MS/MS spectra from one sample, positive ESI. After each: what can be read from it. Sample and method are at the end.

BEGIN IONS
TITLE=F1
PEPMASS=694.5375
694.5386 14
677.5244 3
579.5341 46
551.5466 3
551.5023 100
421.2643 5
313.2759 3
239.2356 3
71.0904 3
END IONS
[M+NH4]+ of C37H73O8P; probably 1,2-dipalmitoyl-glycero-3-phosphoethanol, CCCCCCCCCCCCCCCC(=O)OCC(COP(=O)(O)OCC)OC(=O)CCCCCCCCCCCCCCC or a near isomer. Likely class: Glycerophospholipids. RT = 6.2 min.
Peaks: 694.5386 C37H77NO8P+ precursor; 551.5023 C35H67O4+
Candidates for C37H73O8P [M+NH4]+, with the chance of each: 1,2-dipalmitoyl-glycero-3-phosphoethanol, CCCCCCCCCCCCCCCC(=O)OCC(COP(=O)(O)OCC)OC(=O)CCCCCCCCCCCCCCC 16%; none of these 84%

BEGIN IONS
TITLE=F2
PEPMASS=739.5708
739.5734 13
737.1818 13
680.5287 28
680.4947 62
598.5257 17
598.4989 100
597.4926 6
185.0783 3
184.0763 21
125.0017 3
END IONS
Probably SM 35:1;O2, C40H81N2O6P, as [M+Na]+. RT = 6.2 min.
Peaks: 739.5734 C40H81N2NaO6P+ precursor; 598.4989 C35H69NO4P+; 184.0763 C12H10NO+

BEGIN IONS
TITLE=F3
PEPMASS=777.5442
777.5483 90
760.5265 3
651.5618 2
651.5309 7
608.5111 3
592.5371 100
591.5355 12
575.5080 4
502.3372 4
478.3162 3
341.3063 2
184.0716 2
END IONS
Best ion formula, uncertain: C41H79NO10P+. What was isolated is the M+1 isotope of that ion. RT = 6.3 min

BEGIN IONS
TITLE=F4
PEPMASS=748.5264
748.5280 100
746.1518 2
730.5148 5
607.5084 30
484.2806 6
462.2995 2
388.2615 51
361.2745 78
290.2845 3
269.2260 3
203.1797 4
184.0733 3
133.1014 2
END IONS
Tentatively the lipid PE O-38:7 (C43H74NO7P, [M+H]+). RT = 6.3 min.
Peaks: 748.5280 C43H75NO7P+ precursor; 730.5148 C43H73NO6P+ loss of H2O; 607.5084 C41H67O3+; 484.2806 C25H43NO6P+; 388.2615 C20H39NO4P+; 361.2745 C23H37O3+; 269.2260 C20H29+; 203.1797 C15H23+; 184.0733 C5H15NO4P+

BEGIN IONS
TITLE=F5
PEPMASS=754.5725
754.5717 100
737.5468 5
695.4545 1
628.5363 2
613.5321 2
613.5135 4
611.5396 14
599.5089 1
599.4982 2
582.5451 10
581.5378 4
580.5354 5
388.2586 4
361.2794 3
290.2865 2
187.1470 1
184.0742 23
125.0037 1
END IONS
Best ion formula, uncertain: C43H81NO7P+. RT = 6.3 min.
Peaks: 754.5717 C43H81NO7P+ precursor; 737.5468 C43H78O7P+ loss of NH3; 613.5321 C37H74O4P+; 611.5396 C41H71O3+; 582.5451 C36H72NO4+; 184.0742 C5H15NO4P+

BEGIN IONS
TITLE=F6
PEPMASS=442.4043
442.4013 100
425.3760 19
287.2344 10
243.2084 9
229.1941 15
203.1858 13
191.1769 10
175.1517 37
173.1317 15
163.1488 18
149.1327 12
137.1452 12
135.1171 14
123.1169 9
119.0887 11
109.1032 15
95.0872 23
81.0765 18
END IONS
By mass alone: 163.1488 C12H19+, 149.1327 C11H17+, 135.1171 C10H15+, 123.1169 C9H15+. RT = 6.3 min

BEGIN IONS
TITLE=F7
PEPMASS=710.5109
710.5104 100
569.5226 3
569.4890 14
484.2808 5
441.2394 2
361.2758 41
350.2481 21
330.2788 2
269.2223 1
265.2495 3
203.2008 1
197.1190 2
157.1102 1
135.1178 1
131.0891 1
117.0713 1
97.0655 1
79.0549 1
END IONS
Best ion formula, uncertain: C40H73NO7P+. RT = 6.4 min.
Peaks: 710.5104 C40H73NO7P+ precursor; 484.2808 C25H43NO6P+; 361.2758 C23H37O3+; 330.2788 C22H36NO+

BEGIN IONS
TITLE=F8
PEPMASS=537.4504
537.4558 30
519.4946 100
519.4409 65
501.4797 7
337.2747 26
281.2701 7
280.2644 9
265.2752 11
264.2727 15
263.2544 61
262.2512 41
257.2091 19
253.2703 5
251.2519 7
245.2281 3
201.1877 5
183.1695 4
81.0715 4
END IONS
Composition C33H61O5+; not identified further. Some main peaks are unassigned, so the spectrum may be mixed. RT = 6.4 min

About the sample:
Study organism: Homo sapiens/Rattus norvegicus
This injection: method: QTOF positive mode
Study: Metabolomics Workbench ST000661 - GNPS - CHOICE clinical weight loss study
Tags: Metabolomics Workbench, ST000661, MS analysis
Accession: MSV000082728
